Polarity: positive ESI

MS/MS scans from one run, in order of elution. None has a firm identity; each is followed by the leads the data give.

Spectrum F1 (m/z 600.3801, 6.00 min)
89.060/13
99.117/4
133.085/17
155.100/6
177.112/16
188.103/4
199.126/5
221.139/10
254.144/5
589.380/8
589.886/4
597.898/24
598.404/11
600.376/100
Small ions: 99.117 C7H15+, 89.060 C4H9O2+. Commonly read as 89.060 (polyethylene glycol unit), though other structures fit. No formula scored well. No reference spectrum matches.

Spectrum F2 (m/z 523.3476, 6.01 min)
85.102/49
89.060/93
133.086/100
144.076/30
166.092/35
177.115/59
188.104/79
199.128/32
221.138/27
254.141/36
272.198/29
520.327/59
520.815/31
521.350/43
Ion formula probably C26H51O10+.

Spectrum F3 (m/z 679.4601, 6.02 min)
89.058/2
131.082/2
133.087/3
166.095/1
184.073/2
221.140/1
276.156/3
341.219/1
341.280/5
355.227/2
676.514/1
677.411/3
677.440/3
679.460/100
Small ions: 133.087 C6H13O3+, 131.082 C5H11N2O2+. Commonly read as 133.087 (polyethylene glycol unit), though other structures fit. No formula scored well. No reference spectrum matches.

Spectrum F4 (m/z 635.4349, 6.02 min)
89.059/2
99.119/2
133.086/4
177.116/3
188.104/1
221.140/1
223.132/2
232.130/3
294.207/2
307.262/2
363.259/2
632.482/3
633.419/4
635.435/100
Ion formula probably C31H64NaO11+. Another ion of the same compound would help confirm this.

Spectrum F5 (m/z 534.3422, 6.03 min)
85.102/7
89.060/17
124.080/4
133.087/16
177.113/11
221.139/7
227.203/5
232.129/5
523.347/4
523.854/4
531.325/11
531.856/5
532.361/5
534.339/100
Small ions: 133.087 C6H13O3+, 89.060 C4H9O2+, 85.102 C6H13+. Commonly read as 133.087 (polyethylene glycol unit), 89.060 (polyethylene glycol unit), though other structures fit. No formula scored well. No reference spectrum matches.

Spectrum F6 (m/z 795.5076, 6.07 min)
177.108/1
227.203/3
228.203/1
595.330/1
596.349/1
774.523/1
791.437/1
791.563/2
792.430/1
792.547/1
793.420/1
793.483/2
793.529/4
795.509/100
Ion formula probably C38H76NaO15+. Another ion of the same compound would help confirm this.

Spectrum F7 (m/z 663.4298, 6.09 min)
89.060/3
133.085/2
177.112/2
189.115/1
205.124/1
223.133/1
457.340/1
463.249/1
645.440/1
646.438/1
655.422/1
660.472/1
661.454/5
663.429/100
Composition C32H64NaO12+; not identified further. Another ion of the same compound would help confirm this.

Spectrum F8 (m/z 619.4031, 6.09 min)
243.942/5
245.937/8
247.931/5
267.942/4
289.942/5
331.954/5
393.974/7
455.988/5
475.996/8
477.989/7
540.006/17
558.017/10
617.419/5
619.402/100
Ion formula probably C30H60NaO11+. A better scan would help confirm this.

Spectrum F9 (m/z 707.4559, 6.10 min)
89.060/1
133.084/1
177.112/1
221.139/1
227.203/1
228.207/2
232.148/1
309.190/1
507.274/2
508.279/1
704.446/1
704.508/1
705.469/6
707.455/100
Ion formula probably C34H68NaO13+. A better scan would help confirm this.

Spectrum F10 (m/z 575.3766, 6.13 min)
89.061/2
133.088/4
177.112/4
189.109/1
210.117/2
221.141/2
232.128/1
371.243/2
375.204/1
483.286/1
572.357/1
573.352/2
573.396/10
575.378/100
Ion formula probably C28H56NaO10+. A better scan would help confirm this.

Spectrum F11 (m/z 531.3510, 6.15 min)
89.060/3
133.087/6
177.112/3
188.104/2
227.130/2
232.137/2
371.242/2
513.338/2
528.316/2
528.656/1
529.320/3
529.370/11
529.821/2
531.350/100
Ion formula probably C26H52NaO9+. Another ion of the same compound would help confirm this.

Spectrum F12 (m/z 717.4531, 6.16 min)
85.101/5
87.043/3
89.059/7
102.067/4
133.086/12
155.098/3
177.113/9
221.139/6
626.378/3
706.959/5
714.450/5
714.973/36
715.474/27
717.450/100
Small ions: 133.086 C6H13O3+, 102.067 C3H8N3O+, 85.101 C6H13+. Commonly read as 133.086 (polyethylene glycol unit), though other structures fit. No formula scored well. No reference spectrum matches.

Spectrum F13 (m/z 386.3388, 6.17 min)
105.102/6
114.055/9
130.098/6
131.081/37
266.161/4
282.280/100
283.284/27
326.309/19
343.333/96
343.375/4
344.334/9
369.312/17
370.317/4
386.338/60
Mass differences fit NH3 to 369.312, HNCO to 343.333. Small ions: 114.055 C5H8NO2+, 105.102 C4H13N2O+. No formula scored well. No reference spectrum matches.

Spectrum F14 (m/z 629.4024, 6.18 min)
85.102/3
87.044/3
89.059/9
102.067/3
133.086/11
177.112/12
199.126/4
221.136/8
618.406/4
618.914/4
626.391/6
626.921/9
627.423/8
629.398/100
Small ions: 89.059 C4H9O2+, 87.044 C4H7O2+, 85.102 C6H13+. Commonly read as 89.059 (polyethylene glycol unit), though other structures fit. No formula scored well. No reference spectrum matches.

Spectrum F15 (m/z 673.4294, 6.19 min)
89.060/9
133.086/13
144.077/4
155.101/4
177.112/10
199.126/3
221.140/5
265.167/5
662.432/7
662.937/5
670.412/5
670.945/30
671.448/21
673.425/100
Small ions: 144.077 C5H10N3O2+, 89.060 C4H9O2+. Commonly read as 89.060 (polyethylene glycol unit), though other structures fit. No formula scored well. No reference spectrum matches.
